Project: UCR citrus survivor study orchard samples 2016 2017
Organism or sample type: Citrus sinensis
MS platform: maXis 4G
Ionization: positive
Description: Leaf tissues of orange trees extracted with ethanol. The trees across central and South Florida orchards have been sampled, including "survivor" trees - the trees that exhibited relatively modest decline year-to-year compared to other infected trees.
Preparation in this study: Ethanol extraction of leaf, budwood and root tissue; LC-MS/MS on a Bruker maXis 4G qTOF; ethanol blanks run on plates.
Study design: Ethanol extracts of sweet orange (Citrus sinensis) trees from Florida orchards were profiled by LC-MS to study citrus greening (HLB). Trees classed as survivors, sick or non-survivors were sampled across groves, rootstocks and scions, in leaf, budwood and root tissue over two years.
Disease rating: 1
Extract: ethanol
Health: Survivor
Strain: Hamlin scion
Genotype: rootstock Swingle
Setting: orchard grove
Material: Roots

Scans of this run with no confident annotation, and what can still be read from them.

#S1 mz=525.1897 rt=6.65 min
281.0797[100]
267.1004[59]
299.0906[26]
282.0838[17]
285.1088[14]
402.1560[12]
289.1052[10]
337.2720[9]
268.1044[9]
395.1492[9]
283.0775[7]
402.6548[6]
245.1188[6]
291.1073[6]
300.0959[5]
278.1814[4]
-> Ion formula probably C30H30NaO7+.
Annotated peaks: 245.1188: C15H17O3+ | 285.1088: C15H18NaO4+

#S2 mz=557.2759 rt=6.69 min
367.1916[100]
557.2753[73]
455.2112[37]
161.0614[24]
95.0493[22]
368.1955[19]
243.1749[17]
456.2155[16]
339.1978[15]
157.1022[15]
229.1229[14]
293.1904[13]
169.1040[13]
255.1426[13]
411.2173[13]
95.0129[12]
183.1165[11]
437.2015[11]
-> Ion formula C31H41O9+; adduct and structure open. This scan alone may not settle the call.
Annotated peaks: 95.0129: C5H3O2+ | 95.0493: C6H7O+ | 157.1022: C12H13+ | 183.1165: C14H15+ | 229.1229: C15H17O2+ | 243.1749: C17H23O+ | 255.1426: C10H23O7+ | 293.1904: C21H25O+ | 367.1916: C23H27O4+ | 411.2173: C25H31O5+ | 557.2753: C31H41O9+ (precursor)

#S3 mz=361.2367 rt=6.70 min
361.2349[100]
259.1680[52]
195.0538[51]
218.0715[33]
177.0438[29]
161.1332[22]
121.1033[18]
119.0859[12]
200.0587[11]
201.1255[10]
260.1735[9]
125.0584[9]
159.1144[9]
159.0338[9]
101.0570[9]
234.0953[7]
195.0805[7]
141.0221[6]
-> C20H34NaO4+; most likely C20H34O4 as [M+Na]+. No structure assigned.

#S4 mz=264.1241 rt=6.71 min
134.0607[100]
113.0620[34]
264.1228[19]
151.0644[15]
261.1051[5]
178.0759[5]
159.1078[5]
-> C14H18NO4+; most likely C14H17NO4 as [M+H]+. No structure assigned. This scan alone may not settle the call.
Annotated peaks: 134.0607: C8H8NO+ | 264.1228: C14H18NO4+ (precursor)

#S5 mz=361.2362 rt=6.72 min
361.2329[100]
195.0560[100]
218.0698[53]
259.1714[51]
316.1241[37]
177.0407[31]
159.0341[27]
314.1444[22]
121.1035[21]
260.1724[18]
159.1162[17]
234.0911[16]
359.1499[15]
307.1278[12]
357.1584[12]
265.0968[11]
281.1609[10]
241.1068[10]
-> Ion formula probably C20H34NaO4+. This scan alone may not settle the call. Some main peaks are unassigned, so the spectrum may be mixed.

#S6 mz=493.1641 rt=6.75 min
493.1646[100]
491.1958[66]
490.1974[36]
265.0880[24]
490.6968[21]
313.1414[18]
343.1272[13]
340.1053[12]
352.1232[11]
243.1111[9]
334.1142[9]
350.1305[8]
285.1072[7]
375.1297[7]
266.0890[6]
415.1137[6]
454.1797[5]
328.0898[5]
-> Ion formula probably C29H26NaO6+. This scan alone may not settle the call.

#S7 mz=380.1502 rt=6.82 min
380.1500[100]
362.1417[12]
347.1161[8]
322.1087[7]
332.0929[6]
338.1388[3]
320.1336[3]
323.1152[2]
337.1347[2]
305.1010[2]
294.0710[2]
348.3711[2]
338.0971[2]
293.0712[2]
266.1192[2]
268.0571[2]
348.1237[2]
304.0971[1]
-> Ion formula probably C22H22NO5+.

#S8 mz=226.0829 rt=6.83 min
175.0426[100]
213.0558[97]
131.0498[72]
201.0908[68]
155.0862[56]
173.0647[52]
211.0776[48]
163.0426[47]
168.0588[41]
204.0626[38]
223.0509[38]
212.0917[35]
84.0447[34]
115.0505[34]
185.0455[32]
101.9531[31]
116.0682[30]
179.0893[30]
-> Small ions: 155.0862 C12H11+, 84.0447 C4H6NO+. No formula scored well. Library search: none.

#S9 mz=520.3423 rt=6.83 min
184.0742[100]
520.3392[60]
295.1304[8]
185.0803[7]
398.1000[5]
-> Tentatively the lipid LPC 18:2 (C26H50NO7P, [M+H]+).
Annotated peaks: 295.1304: C12H24O6P+ | 520.3392: C26H51NO7P+ (precursor)

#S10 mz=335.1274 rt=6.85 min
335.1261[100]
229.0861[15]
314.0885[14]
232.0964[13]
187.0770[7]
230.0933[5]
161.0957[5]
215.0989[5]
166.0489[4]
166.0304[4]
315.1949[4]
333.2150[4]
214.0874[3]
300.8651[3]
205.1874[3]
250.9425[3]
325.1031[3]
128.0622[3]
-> Ion formula probably C19H20NaO4+. Another ion of the same compound would help confirm this.

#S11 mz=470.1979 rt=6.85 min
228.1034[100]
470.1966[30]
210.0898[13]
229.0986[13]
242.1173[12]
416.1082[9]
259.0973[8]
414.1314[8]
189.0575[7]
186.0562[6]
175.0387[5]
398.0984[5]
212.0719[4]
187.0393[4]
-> Ranked ion formulas (unconfirmed): C29H28NO5+ (score 0.22, explains 75%). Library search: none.

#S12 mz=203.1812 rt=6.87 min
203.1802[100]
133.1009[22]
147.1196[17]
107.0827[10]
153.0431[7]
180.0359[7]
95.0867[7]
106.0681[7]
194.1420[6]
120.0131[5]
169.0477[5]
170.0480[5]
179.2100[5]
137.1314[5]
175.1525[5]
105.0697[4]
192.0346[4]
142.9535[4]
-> Ion formula C15H23+; adduct and structure open. This scan alone may not settle the call.

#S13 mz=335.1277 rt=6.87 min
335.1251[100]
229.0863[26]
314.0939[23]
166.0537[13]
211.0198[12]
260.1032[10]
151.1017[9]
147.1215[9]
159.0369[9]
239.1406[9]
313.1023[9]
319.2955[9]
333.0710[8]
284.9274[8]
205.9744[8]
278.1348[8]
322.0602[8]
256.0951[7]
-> Ion formula C19H20NaO4+; adduct and structure open. Another ion of the same compound would help confirm this.

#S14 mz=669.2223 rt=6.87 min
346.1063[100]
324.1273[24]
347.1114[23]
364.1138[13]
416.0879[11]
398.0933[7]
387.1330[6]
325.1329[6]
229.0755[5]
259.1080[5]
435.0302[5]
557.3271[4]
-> Ion formula C38H34N2NaO8+; adduct and structure open. This scan alone may not settle the call.
Annotated peaks: 229.0755: C16H9N2+

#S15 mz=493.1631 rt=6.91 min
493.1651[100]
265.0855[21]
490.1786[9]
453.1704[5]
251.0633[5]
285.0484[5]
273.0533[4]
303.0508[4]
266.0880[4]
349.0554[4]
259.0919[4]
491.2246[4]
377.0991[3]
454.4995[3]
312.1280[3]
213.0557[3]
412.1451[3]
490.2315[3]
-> C29H26NaO6+; most likely C29H26O6 as [M+Na]+. No structure assigned. This scan alone may not settle the call.
Annotated peaks: 213.0557: C13H9O3+ | 259.0919: C13H16NaO4+ | 493.1651: C29H26NaO6+ (precursor)

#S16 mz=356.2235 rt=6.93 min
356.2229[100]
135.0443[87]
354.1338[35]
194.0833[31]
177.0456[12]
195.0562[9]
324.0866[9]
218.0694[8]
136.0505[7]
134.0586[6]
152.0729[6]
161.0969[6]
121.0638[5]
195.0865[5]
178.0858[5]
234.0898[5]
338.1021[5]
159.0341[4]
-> Ion formula probably C22H30NO3+. This scan alone may not settle the call.

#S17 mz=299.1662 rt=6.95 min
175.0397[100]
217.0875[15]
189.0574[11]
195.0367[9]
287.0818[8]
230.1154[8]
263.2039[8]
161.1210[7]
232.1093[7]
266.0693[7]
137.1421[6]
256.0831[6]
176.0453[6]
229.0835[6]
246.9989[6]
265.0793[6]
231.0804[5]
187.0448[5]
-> C19H23O3+; most likely C19H22O3 as [M+H]+. No structure assigned.
Annotated peaks: 175.0397: C10H7O3+ | 217.0875: C13H13O3+ (loss of C6H10)

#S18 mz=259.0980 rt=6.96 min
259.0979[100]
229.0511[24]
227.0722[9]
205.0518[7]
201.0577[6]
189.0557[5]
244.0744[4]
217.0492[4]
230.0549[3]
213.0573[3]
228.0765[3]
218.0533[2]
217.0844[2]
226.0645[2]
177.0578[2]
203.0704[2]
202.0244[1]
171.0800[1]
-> C15H15O4+; most likely C15H14O4 as [M+H]+. No structure assigned. Class: Coumarins and derivatives.
Annotated peaks: 171.0800: C12H11O+ (loss of C3H4O3) | 189.0557: C11H9O3+ (loss of C4H6O) | 203.0704: C12H11O3+ (loss of C3H4O) | 217.0492: C12H9O4+ (loss of C3H6) | 217.0844: C13H13O3+ (loss of C2H2O) | 229.0511: C13H9O4+ (loss of C2H6) | 259.0979: C15H15O4+ (precursor)
Possible structures for C15H14O4 [M+H]+ (probability): 0.24 Xanthoxyletin, COc1c2c(cc3oc(=O)ccc13)OC(C)(C)C=C2 | 0.07 5-Methoxyseselin, COc1cc2c(c3oc(=O)ccc13)C=CC(C)(C)O2 | 0.69 not listed

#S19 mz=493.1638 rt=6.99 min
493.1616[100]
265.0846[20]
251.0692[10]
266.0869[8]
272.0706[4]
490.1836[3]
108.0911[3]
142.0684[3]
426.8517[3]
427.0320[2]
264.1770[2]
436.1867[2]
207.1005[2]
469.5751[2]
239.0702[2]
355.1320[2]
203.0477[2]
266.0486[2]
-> C29H26NaO6+; most likely C29H26O6 as [M+Na]+. No structure assigned. This scan alone may not settle the call.
Annotated peaks: 239.0702: C15H11O3+ | 493.1616: C29H26NaO6+ (precursor)

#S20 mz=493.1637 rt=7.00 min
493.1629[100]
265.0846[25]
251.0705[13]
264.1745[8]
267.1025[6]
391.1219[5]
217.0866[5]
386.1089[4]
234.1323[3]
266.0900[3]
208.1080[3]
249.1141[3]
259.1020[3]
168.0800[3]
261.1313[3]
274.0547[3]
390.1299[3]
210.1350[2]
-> C29H26NaO6+; most likely C29H26O6 as [M+Na]+. No structure assigned. This scan alone may not settle the call.
Annotated peaks: 217.0866: C13H13O3+ | 251.0705: C16H11O3+ | 267.1025: C17H15O3+ | 493.1629: C29H26NaO6+ (precursor)

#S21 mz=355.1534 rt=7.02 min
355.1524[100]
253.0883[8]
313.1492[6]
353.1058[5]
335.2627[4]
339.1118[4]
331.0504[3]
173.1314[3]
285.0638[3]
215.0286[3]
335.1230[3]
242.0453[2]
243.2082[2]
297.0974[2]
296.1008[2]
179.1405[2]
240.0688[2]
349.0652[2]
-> Ion formula probably C19H24NaO5+. Another ion of the same compound would help confirm this.

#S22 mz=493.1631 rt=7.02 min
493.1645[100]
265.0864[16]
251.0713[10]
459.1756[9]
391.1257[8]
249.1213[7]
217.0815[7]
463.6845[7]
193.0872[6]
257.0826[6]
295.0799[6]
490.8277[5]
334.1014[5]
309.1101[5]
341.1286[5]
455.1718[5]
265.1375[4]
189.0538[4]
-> Ion formula probably C29H26NaO6+. This scan alone may not settle the call.

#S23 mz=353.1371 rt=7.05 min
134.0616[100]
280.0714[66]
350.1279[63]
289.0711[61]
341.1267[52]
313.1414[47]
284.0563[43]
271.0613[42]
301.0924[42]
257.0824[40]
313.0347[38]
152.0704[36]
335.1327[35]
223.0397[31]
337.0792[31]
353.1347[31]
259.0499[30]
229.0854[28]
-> Ion formula probably C21H21O5+. This scan alone may not settle the call. Some main peaks are unassigned, so the spectrum may be mixed.

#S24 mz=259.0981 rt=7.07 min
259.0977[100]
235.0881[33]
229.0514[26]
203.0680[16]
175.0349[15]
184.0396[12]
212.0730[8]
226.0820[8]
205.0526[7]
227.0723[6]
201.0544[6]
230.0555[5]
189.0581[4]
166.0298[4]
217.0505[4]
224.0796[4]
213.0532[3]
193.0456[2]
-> C15H15O4+; most likely C15H14O4 as [M+H]+. No structure assigned.

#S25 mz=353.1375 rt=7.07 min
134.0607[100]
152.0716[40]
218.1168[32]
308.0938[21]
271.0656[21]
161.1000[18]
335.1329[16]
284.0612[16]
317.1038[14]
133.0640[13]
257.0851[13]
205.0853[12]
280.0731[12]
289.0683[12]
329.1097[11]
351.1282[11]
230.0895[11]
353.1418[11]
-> Ion formula C21H21O5+; adduct and structure open. This scan alone may not settle the call. Some main peaks are unassigned, so the spectrum may be mixed.
